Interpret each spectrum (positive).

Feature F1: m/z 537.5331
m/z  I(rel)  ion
89.061  12.8
132.099  10.8
134.053  11.3
205.831  11.3
211.199  12.1
245.228  12.3
262.249  13.2
267.754  16.0
281.301  10.8
282.277  100.0  C18H36NO+
299.305  28.3  C18H39N2O+
309.283  14.1
467.458  11.7  C29H59N2O2+ (loss of C5H10)
537.534  12.1  C34H69N2O2+ precursor
Ion formula probably C34H69N2O2+. Retention 11.8 min.
Chance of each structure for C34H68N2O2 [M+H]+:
N-[2-(hexadecanoylamino)ethyl]hexadecanamide, CCCCCCCCCCCCCCCC(=O)NCCNC(=O)CCCCCCCCCCCCCCC 0.46
other 0.54

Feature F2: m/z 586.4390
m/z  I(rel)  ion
148.960  10.3
185.132  10.5  C14H17+
242.285  11.6  C16H36N+
339.142  11.1
349.422  11.1
362.191  19.5
418.250  29.2  C24H37NO3P+ (loss of C12H24)
460.712  11.1
474.315  100.0  C28H45NO3P+ (loss of C8H16)
475.316  42.5
476.316  14.2
530.376  24.6  C32H53NO3P+ (loss of C4H8)
531.380  39.4
583.391  10.5
Ion C36H61NO3P+, likely [M+H]+ of C36H60NO3P; structure open. Class: Benzene and substituted derivatives. A better scan would help confirm this. Retention 11.8 min.
Chance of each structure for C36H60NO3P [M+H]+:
CCCCN(CCCC)P(=O)(Oc1ccc(C(C)(C)C)cc1C(C)(C)C)Oc1ccc(C(C)(C)C)cc1C(C)(C)C (in silico) 0.09
CC(C)(C)c1cc(C(C)(C)C)c(OP(N)(=O)Oc2c(C(C)(C)C)cc(C(C)(C)C)cc2C(C)(C)C)c(C(C)(C)C)c1 (in silico) 0.03
other 0.88

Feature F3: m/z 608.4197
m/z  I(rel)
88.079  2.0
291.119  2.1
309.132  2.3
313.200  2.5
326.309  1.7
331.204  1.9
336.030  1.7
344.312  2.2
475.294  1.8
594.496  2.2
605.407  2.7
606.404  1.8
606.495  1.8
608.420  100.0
Ion formula probably C36H60NNaO3P+. This ion alone may not settle the call. Retention 11.9 min.

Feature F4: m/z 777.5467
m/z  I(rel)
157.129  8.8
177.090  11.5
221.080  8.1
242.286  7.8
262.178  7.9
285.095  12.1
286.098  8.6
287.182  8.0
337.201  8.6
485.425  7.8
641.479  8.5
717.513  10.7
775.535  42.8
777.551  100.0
No confident formula. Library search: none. Retention 12.1 min.

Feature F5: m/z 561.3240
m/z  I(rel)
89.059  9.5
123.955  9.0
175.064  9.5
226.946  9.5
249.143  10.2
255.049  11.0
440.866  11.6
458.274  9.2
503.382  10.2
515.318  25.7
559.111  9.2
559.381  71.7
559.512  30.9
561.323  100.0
Neutral losses: CH2O2 to 515.318. Fragments with one fitting formula: 89.059 C4H9O2+. No confident formula. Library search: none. Retention 12.4 min.

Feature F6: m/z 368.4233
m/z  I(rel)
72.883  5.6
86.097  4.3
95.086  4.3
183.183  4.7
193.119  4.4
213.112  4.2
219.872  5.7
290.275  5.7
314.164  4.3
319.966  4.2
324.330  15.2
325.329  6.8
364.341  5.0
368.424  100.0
Fragments with one fitting formula: 95.086 C7H11+, 86.097 C5H12N+. No confident formula. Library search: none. Retention 12.9 min.

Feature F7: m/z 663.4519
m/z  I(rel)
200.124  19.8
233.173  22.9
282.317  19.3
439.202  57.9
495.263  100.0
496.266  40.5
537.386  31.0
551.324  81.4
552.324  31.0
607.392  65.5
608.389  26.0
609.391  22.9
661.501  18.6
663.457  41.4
Tentatively Tris(2,4-di-tert-butylphenyl)phosphate, CC(C)(C)c1ccc(OP(=O)(Oc2ccc(C(C)(C)C)cc2C(C)(C)C)Oc2ccc(C(C)(C)C)cc2C(C)(C)C)c(C(C)(C)C)c1 (C42H63O4P, [M+H]+). Retention 13.0 min.

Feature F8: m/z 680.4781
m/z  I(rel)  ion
226.949  13.7
439.202  22.0  C26H32O4P+
495.263  85.2  C30H40O4P+ (loss of C12H27N)
496.265  17.7
551.329  95.5  C34H48O4P+ (loss of C8H19N)
552.332  55.4
553.337  15.3
607.389  100.0  C38H56O4P+ (loss of C4H11N)
608.393  39.3
609.390  29.4
663.452  61.5  C42H64O4P+ (loss of NH3)
664.460  37.8
665.453  16.4
677.409  20.7
Ion formula probably C42H67NO4P+. Retention 13.1 min.

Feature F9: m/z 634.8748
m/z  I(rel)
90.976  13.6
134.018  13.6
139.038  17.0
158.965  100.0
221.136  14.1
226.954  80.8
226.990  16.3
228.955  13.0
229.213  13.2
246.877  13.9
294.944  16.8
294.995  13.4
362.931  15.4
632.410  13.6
Likely inorganic or metal-containing ion. A better scan would help confirm this. Retention 13.2 min.

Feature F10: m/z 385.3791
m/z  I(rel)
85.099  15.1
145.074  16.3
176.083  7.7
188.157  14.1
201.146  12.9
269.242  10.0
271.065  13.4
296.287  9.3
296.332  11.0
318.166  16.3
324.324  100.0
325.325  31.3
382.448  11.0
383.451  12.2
Ion formula probably C23H49N2O2+. Retention 13.3 min.

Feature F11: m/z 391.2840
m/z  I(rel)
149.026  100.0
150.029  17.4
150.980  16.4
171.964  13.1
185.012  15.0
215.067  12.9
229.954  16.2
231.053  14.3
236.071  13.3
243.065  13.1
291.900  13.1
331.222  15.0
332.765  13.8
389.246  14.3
Ion formula probably C24H39O4+. Much of the strong signal is not assigned to this ion. Retention 13.9 min.

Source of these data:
Sample origin: Achromobacter xylosoxidans
Acquired on: maXis
Preparation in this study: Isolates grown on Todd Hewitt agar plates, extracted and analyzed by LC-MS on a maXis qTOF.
Run details: material: clinical isolate from cystic fibrosis patient; medium: Todd Hewitt agar
Title: CF Strains Todd Hewitt Agar
